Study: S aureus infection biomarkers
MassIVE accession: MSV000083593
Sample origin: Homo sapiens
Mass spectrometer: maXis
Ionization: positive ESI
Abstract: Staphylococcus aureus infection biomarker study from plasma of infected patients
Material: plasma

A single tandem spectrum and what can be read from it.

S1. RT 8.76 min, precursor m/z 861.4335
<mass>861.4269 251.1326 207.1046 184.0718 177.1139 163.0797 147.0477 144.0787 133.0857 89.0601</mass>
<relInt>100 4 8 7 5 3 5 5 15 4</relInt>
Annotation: Fragments with one fitting formula: 133.0857 C6H13O3+, 89.0601 C4H9O2+. Formula: undetermined. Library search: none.
